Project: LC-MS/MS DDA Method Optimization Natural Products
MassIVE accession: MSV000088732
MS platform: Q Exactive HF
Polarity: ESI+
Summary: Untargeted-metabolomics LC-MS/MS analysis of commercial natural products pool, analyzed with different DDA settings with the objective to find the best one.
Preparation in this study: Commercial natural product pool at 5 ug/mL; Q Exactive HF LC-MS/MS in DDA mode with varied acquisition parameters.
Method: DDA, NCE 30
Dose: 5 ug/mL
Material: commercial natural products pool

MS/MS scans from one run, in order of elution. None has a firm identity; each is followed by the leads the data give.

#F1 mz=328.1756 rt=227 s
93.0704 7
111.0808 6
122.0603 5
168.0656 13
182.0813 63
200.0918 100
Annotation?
[M+H]+ of C16H25NO6; best candidate, uncertain: COC(=O)C1(C(O)C2C=CCCC2)NC(=O)C(CCO)C1(C)O. Class: Carboxylic acids and derivatives.
Annotated peaks: 93.0704 C7H9+; 111.0808 C7H11O+; 122.0603 C7H8NO+; 168.0656 C8H10NO3+; 182.0813 C9H12NO3+; 200.0918 C9H14NO4+
Structure candidates for C16H25NO6 [M+H]+, most likely first: COC(=O)C1(C(O)C2C=CCCC2)NC(=O)C(CCO)C1(C)O: 0.53; other: 0.47

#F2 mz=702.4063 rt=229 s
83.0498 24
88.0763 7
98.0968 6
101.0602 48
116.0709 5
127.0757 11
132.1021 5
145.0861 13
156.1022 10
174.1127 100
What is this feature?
[M+H]+ of C35H59NO13, probably Turimycin, COC1C(O)CC(=O)OC(C)CC=CC=CC(O)C(C)CC(CC=O)C1OC1OC(C)C(OC2CC(C)(O)C(O)C(C)O2)C(N(C)C)C1O.
Annotated peaks: 83.0498 C5H7O+; 88.0763 C4H10NO+; 98.0968 C6H12N+; 101.0602 C5H9O2+; 116.0709 C5H10NO2+; 127.0757 C7H11O2+; 132.1021 C6H14NO2+; 145.0861 C7H13O3+ from *C1CC(C)(O)C(O)C(C)O1; 156.1022 C8H14NO2+; 174.1127 C8H16NO3+
Structure candidates for C35H59NO13 [M+H]+, most likely first: Turimycin, COC1C(O)CC(=O)OC(C)CC=CC=CC(O)C(C)CC(CC=O)C1OC1OC(C)C(OC2CC(C)(O)C(O)C(C)O2)C(N(C)C)C1O: 0.78; other: 0.22

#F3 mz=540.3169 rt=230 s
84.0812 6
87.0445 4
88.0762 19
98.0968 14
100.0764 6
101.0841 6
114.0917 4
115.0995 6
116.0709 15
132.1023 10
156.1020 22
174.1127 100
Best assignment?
C28H46NO9+; most likely C28H45NO9 as [M+H]+. No structure assigned.
Annotated peaks: 84.0812 C5H10N+; 87.0445 C4H7O2+; 88.0762 C4H10NO+; 98.0968 C6H12N+; 100.0764 C5H10NO+; 114.0917 C6H12NO+; 116.0709 C5H10NO2+; 132.1023 C6H14NO2+; 156.1020 C8H14NO2+; 174.1127 C8H16NO3+
Structure candidates for C28H45NO9 [M+H]+, most likely first: COC1C=CC(=O)OC(C)CC=CC=CC(O)C(C)CC(CC=O)C1OC1OC(C)C(O)C(N(C)C)C1O: 0.16; other: 0.84

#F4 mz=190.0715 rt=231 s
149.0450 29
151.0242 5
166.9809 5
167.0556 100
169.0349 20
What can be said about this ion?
Reads as siloxane background ion.

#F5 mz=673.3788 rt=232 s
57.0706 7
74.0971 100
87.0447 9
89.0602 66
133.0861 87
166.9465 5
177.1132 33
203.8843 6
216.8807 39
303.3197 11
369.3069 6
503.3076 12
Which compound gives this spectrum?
Fragments with one fitting formula: 133.0861 C6H13O3+, 89.0602 C4H9O2+. Commonly read as 133.0861 (polyethylene glycol unit), 89.0602 (polyethylene glycol unit), though other structures fit.

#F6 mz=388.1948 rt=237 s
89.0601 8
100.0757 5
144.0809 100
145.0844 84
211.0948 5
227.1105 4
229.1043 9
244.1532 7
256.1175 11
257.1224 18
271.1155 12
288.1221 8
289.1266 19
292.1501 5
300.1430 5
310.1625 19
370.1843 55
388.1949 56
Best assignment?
Best ion formula, uncertain: C21H27N2O5+. The selected precursor is its M+1 isotope peak.

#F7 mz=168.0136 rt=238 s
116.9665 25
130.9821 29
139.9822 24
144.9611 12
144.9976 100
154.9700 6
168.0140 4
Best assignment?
Reads as inorganic or metal-containing ion.

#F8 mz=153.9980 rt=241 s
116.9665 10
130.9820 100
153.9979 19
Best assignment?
Reads as inorganic or metal-containing ion.
